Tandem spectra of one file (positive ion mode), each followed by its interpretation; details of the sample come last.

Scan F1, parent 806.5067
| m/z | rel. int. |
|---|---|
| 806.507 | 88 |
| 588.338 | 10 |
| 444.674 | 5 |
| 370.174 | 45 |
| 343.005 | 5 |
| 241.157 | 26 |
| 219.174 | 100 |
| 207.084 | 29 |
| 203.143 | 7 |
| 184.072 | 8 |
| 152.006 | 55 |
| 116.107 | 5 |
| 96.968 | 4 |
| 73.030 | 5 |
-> Main product ions: 370.174 C18H25N3NaO4+, 241.157 C15H22NaO+, 184.072 C7H10N3O3+, 152.006 C3H3N3NaO3+. Tentatively Irganox 3114, CC(C)(C)c1cc(Cn2c(=O)n(Cc3cc(C(C)(C)C)c(O)c(C(C)(C)C)c3)c(=O)n(Cc3cc(C(C)(C)C)c(O)c(C(C)(C)C)c3)c2=O)cc(C(C)(C)C)c1O (C48H69N3O6, [M+Na]+). Class: Benzene and substituted derivatives. Estimated probability 0.67. Elutes at 333 s.
Ranked candidates for C48H69N3O6 [M+Na]+: Irganox 3114, CC(C)(C)c1cc(Cn2c(=O)n(Cc3cc(C(C)(C)C)c(O)c(C(C)(C)C)c3)c(=O)n(Cc3cc(C(C)(C)C)c(O)c(C(C)(C)C)c3)c2=O)cc(C(C)(C)C)c1O (67%); something else (33%)

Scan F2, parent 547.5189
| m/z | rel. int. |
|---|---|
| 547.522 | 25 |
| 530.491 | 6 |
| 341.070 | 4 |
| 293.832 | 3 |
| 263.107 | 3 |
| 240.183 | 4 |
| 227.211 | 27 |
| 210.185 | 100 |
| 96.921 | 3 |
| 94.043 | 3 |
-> Candidate ion formulas, none certain: C35H67N2O2+, score 0.82. The first would be C35H66N2O2 as [M+H]+. Elutes at 337 s.

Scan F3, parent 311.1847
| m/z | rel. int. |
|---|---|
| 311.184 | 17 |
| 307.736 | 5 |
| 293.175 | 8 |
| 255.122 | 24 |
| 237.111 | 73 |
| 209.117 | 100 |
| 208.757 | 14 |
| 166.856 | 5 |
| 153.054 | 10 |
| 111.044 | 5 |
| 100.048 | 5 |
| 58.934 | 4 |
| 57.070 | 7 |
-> Ion C17H27O5+, likely [M+H]+ of C17H26O5; structure open. Estimated probability 0.82. Elutes at 347 s.

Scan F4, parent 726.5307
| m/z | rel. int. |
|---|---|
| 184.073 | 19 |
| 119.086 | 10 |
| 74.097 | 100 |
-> Small ions: 119.086 C9H11+, 74.097 C4H12N+. Candidate ion formulas, none certain: C44H72NO7+, score 0.09. Elutes at 368 s.

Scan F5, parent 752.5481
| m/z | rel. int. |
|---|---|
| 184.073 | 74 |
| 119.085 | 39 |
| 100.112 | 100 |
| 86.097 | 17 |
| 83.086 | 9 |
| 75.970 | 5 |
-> Small ions: 119.085 C9H11+, 100.112 C6H14N+, 86.097 C5H12N+. Elutes at 370 s.

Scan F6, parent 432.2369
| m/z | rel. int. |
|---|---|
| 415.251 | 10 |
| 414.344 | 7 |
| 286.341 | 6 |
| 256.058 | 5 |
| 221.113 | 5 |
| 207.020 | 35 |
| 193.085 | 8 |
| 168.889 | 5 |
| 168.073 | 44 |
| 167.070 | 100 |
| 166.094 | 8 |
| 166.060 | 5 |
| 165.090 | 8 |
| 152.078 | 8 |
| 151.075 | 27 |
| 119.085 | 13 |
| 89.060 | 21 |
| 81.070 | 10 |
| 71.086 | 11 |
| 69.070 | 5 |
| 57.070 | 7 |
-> Best ion formula, uncertain: C24H34NO6+. Estimated probability 0.70. Elutes at 383 s.

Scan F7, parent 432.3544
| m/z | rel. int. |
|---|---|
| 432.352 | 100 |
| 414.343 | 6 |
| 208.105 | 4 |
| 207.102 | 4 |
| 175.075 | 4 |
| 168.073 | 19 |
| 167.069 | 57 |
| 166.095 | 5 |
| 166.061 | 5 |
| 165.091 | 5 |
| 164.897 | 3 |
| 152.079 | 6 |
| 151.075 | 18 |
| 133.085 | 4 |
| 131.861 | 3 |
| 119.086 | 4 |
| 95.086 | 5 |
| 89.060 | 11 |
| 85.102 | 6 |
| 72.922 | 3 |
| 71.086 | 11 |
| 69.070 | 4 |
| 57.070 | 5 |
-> Composition C28H47O3+; not identified further. The selected precursor is its M+1 isotope peak. Elutes at 383 s.

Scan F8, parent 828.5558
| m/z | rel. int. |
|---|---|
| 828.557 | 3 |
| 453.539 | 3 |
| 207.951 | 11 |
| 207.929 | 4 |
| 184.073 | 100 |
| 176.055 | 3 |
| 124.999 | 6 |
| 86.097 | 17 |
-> Likely the lipid PC 40:9 (C48H78NO8P, [M+H]+). Estimated probability 0.87. Elutes at 391 s.

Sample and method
Species: Homo sapiens
Acquired on: Q-Exactive HF
Treatment: before mindfulness training (control)
Time: before training
Study: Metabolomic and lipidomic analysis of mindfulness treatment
